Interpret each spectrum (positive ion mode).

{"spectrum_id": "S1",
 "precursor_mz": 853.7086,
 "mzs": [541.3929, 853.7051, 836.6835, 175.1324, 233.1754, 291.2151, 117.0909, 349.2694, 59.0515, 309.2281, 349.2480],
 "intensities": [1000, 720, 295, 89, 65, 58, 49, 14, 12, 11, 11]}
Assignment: Tentative composition C58H93O4+. Another ion of the same compound would help confirm this. Retention 303 s.

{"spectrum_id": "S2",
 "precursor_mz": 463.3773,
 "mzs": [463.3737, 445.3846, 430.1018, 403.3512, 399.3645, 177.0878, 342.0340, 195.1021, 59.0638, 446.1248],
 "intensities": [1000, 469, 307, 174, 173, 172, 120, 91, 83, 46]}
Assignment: Composition C27H52NaO4+; not identified further. Another ion of the same compound would help confirm this. Retention 307 s.

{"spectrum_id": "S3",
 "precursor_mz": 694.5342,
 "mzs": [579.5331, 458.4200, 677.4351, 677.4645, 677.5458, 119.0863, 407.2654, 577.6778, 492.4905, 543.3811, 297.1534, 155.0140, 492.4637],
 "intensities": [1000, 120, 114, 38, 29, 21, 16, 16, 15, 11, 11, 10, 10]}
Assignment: Tentative composition C37H77NO8P+. Retention 307 s.

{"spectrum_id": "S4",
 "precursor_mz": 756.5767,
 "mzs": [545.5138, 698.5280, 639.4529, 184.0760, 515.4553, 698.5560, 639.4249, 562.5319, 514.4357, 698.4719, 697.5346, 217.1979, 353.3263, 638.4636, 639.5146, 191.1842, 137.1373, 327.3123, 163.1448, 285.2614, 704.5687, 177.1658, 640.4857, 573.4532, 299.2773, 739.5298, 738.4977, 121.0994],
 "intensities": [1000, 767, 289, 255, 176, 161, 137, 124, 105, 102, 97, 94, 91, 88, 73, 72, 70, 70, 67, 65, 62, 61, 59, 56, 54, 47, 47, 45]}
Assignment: Tentative composition C46H78NO7+. Estimated probability 0.80. Retention 308 s.
Peak assignments: 639.5146 C45H67O2+; 639.4529 C39H61NO6+•; 573.4532 C36H61O5+; 545.5138 C33H69O5+; 184.0760 C12H10NO+

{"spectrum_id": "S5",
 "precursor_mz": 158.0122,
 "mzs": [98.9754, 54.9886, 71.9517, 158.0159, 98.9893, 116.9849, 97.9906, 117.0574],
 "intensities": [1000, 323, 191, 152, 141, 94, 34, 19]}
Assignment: Reads as inorganic or metal-containing ion. Estimated probability 0.80. Retention 309 s.

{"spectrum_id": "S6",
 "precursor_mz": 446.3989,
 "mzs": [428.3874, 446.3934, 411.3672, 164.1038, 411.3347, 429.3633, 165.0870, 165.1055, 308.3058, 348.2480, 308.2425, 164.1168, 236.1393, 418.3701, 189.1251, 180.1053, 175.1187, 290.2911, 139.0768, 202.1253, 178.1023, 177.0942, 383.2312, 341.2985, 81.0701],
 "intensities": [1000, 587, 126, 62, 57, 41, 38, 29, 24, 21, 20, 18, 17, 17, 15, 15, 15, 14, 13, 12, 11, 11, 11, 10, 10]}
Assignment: Formula candidates: C29H52NO2+, score 0.93. Top candidate: [M+H]+ of C29H51NO2. Retention 309 s.

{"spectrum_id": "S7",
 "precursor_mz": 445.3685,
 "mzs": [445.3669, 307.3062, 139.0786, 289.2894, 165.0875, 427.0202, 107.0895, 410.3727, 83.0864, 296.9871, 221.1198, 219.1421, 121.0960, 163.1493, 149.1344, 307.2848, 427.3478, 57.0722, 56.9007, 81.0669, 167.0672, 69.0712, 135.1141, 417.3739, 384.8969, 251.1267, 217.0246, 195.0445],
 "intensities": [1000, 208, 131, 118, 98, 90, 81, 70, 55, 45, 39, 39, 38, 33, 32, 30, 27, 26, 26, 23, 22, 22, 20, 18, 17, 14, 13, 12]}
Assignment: Composition C29H49O3+; not identified further. This scan alone may not settle the call. Retention 312 s.

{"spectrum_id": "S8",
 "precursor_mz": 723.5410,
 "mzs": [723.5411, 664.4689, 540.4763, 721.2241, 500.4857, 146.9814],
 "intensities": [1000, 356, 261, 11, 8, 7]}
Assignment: A weak lead: SM 34:2;O2, C39H77N2O6P, [M+Na]+. Estimated probability 0.55. Retention 320 s.
Peak assignments: 723.5411 C39H77N2NaO6P+ precursor; 664.4689 C36H68NNaO6P+ (loss of C3H9N)

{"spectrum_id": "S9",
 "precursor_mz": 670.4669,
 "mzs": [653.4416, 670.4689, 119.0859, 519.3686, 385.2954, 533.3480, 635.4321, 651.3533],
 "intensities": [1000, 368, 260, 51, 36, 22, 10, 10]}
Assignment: Ion C40H64NO7+, likely [M+NH4]+ of C40H60O7; structure open. This scan alone may not settle the call. Estimated probability 0.74. Retention 328 s.
Peak assignments: 670.4689 C40H64NO7+ precursor; 653.4416 C40H61O7+ (loss of NH3); 519.3686 C31H51O6+; 119.0859 C9H11+
Possible structures for C40H60O7 [M+NH4]+ (probability): 30% CCCCCCCCCCCCCCCCCC(=O)OCC(O)C1OC(c2ccc(C)cc2)OC2COC(c3ccc(C)cc3)OC21; 70% other

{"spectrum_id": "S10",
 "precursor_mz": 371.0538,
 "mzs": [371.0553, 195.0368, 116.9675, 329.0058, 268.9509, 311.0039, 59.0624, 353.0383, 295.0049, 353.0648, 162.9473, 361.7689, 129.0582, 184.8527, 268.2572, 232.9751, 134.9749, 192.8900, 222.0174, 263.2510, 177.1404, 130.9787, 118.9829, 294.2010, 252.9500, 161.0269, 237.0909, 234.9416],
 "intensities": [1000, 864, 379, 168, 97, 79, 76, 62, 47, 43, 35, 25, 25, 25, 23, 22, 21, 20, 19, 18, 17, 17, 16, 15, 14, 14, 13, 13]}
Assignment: Reads as metal adduct ion. Estimated probability 0.78. Retention 329 s.

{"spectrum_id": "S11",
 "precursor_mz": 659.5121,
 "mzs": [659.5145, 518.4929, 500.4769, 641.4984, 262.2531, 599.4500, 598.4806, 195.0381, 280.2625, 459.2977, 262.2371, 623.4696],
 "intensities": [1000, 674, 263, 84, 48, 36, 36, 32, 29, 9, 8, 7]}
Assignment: A weak lead: PE-Cer 34:2;O2, C36H71N2O6P, [M+H]+. Estimated probability 0.52. Retention 330 s.
Peak assignments: 659.5145 C36H72N2O6P+ precursor; 518.4929 C34H64NO2+; 280.2625 C18H34NO+; 262.2531 C18H32N+

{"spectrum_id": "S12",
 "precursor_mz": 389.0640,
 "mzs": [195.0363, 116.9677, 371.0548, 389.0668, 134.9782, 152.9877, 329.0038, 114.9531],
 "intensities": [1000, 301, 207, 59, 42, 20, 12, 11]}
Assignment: The ion at 195.0363 would be the monomer if this is a proton-bound dimer. Losses from the precursor: H2O to 371.0548. Formula candidates: C17H17F2KN2O2P+, score 0.20. Retention 334 s.

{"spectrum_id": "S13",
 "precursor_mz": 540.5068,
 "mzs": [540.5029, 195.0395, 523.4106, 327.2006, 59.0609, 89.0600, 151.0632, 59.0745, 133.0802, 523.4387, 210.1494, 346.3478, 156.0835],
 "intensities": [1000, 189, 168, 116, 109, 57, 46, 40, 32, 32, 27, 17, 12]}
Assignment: Small ions: 89.0600 C4H9O2+, 59.0609 C2H7N2+. Possible markers: 89.0600 (polyethylene glycol unit). Retention 334 s.

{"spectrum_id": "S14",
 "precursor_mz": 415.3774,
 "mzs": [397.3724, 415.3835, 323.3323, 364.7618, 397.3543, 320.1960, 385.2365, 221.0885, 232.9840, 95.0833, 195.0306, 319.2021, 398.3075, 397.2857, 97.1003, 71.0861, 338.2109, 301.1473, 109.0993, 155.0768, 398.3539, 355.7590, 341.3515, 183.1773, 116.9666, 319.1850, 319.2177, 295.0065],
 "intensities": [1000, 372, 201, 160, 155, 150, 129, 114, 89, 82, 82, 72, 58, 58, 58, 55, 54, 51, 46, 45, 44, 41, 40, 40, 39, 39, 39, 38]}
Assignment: Composition C25H51O4+; not identified further. This scan alone may not settle the call. Retention 337 s.

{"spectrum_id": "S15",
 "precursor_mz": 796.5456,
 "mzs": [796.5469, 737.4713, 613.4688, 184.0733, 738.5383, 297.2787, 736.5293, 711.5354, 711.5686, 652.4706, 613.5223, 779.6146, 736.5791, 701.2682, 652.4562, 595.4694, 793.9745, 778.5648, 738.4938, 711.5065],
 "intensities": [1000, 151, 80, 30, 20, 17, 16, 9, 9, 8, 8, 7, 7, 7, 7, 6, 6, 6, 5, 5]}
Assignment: Probably PC 34:2;O, C42H80NO9P, as [M+Na]+. This scan alone may not settle the call. Estimated probability 0.89. Retention 339 s.
Peak assignments: 796.5469 C42H80NNaO9P+ precursor; 738.5383 C40H78NNaO7P+ (loss of C2H2O2); 737.4713 C39H71NaO9P+ (loss of C3H9N); 613.5223 C40H69O4+; 297.2787 C19H37O2+

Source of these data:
Species: Homo sapiens
Sample: clinical group: bipolar disorder (type I); method: positive mode QTOF; material: fasted plasma
Title: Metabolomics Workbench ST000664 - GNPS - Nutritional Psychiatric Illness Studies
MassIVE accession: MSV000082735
